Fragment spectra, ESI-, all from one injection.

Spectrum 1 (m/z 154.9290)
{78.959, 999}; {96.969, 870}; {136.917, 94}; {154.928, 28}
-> Reads as inorganic or metal-containing ion. Eluted at 71 s. Collision energy 35.

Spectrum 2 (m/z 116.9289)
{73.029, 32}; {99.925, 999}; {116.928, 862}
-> Reads as inorganic or metal-containing ion. A better scan would help confirm this. Eluted at 71 s. Collision energy 35.

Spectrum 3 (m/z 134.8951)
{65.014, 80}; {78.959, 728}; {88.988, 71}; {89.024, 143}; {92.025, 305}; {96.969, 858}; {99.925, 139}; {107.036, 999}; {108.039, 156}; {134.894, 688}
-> Reads as inorganic or metal-containing ion. A better scan would help confirm this. The spectrum may be mixed. Eluted at 71 s. Collision energy 35.

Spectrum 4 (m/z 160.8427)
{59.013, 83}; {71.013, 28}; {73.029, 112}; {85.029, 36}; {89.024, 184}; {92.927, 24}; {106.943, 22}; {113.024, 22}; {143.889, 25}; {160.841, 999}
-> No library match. No formula scored well. Eluted at 72 s. Collision energy 35.

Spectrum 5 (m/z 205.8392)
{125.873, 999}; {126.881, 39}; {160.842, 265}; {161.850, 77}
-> Reads as inorganic or metal-containing ion. Eluted at 73 s. Collision energy 35.

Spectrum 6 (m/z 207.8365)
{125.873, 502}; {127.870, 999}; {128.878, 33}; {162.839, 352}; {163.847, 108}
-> Reads as inorganic or metal-containing ion. Eluted at 73 s. Collision energy 35.

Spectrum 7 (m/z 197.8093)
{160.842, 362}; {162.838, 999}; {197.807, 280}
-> Reads as inorganic or metal-containing ion. A better scan would help confirm this. Eluted at 73 s. Collision energy 35.

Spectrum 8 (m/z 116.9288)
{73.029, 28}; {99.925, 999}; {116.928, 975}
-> Reads as inorganic or metal-containing ion. A better scan would help confirm this. Eluted at 75 s. Collision energy 35.

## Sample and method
Source: Homo sapiens
Instrument: Thermo Orbitrap Fusion Lumos Tribrid
Clinical group: leukemia
Material: pre-infusion CD19 CAR-T cells
Method: reversed-phase negative mode
This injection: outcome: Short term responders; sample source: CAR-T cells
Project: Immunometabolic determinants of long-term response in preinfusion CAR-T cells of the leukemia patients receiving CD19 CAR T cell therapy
